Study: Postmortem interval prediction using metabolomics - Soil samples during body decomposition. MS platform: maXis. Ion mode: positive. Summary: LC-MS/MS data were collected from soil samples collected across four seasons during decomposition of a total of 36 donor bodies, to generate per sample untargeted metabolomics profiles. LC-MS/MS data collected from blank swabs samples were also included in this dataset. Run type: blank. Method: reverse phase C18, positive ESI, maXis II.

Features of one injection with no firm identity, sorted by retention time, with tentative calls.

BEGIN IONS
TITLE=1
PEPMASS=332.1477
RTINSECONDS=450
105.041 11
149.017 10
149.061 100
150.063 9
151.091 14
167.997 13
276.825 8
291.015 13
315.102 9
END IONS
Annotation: C18H22NO5+; most likely C18H18O5 as [M+NH4]+. No structure assigned. This scan alone may not settle the call.
Candidates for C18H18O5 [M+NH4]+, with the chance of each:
  Diethylene glycol dibenzoate, O=C(OCCOCCOC(=O)c1ccccc1)c1ccccc1 (0.43)
  not listed (0.57)
Peaks:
  149.061 = C9H9O2+ (loss of C9H13NO3)

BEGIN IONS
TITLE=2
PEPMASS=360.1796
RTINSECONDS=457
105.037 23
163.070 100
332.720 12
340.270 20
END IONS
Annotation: The ion is C20H26NO5+. Much of the strong signal is not assigned to this ion.

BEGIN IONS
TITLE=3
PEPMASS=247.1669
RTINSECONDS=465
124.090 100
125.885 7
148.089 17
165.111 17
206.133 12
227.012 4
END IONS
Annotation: The ion at 124.090 would be the monomer if this is a proton-bound dimer. Tentative formulas, best first: C16H23O2+ (54% of fragment height). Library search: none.

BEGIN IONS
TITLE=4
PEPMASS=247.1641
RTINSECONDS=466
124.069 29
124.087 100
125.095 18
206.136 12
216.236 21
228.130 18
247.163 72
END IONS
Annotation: The ion at 124.087 would be the monomer if this is a proton-bound dimer. Tentative formulas, best first: C11H23N2O4+ (55% of fragment height). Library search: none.

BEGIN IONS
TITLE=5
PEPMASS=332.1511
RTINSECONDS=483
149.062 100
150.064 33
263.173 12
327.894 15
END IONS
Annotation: Ion formula probably C18H22NO5+. This scan alone may not settle the call. Much of the strong signal is not assigned to this ion.

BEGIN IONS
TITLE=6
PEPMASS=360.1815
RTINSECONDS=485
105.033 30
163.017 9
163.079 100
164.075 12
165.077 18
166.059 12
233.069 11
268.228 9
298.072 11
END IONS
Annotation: The ion is C20H26NO5+. This scan alone may not settle the call. Much of the strong signal is not assigned to this ion.

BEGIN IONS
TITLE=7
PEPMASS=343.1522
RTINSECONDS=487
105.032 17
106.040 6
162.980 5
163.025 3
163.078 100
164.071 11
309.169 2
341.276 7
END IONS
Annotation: The ion is C20H23O5+. This scan alone may not settle the call. Much of the strong signal is not assigned to this ion.

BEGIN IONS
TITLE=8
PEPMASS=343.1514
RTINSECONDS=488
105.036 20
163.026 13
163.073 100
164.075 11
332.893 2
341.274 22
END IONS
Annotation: [M+H]+ of C20H22O5; best candidate, uncertain: Di(propylene glycol) dibenzoate, CC(COCC(C)OC(=O)c1ccccc1)OC(=O)c1ccccc1. Class: Benzene and substituted derivatives. This scan alone may not settle the call.
Candidates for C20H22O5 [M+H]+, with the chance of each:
  Di(propylene glycol) dibenzoate, CC(COCC(C)OC(=O)c1ccccc1)OC(=O)c1ccccc1 (0.57)
  2-(2-benzoyloxypropoxy)propyl benzoate, CC(COC(=O)c1ccccc1)OCC(C)OC(=O)c1ccccc1 (0.10)
  3-(3-benzoyloxypropoxy)propyl benzoate, O=C(OCCCOCCCOC(=O)c1ccccc1)c1ccccc1 (0.09)
  2-(1-benzoyloxypropan-2-yloxy)propyl benzoate, CC(COC(=O)c1ccccc1)OC(C)COC(=O)c1ccccc1 (0.08)
  not listed (0.16)
Peaks:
  163.073 = C10H11O2+ (loss of C10H12O3)

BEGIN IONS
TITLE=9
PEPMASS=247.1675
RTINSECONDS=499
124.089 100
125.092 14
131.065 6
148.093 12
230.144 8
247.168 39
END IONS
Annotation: Ion formula probably C12H19N6+. This scan alone may not settle the call. Much of the strong signal is not assigned to this ion.

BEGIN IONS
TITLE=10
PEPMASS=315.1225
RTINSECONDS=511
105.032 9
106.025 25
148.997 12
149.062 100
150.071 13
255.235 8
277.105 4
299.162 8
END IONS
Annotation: Likely Diethylene glycol dibenzoate, O=C(OCCOCCOC(=O)c1ccccc1)c1ccccc1 (C18H18O5, [M+H]+). Much of the strong signal is not assigned to this ion.

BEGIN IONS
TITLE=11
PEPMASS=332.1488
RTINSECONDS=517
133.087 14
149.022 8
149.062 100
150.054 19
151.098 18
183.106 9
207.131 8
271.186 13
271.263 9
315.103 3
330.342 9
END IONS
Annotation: The ion is C18H22NO5+. This scan alone may not settle the call.

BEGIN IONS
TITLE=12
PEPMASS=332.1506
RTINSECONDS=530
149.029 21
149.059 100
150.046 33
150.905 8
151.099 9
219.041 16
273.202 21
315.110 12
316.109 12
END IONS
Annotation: The ion is C18H22NO5+. This scan alone may not settle the call.
Candidates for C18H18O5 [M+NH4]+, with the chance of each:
  Diethylene glycol dibenzoate, O=C(OCCOCCOC(=O)c1ccccc1)c1ccccc1 (0.30)
  not listed (0.70)
Peaks:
  149.059 = C9H9O2+ (loss of C9H13NO3)

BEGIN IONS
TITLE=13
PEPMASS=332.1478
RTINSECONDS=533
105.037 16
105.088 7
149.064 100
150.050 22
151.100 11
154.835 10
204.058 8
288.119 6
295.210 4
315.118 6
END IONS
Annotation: The ion is C18H22NO5+. This scan alone may not settle the call. Much of the strong signal is not assigned to this ion.

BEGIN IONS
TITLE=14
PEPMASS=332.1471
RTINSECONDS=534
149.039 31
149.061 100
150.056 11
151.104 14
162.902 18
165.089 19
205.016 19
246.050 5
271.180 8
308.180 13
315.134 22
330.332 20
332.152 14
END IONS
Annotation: The ion is C18H22NO5+. This scan alone may not settle the call.
Candidates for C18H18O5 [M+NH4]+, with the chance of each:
  Diethylene glycol dibenzoate, O=C(OCCOCCOC(=O)c1ccccc1)c1ccccc1 (0.30)
  not listed (0.70)
Peaks:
  332.152 = precursor
  165.089 = C10H13O2+ (loss of C8H9NO3)
  150.056 = C8H8NO2+ (loss of C10H14O3)
  149.061 = C9H9O2+ (loss of C9H13NO3)

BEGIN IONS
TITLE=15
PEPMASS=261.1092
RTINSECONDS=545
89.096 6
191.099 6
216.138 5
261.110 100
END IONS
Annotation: Ion formula probably C15H17O4+. This scan alone may not settle the call.
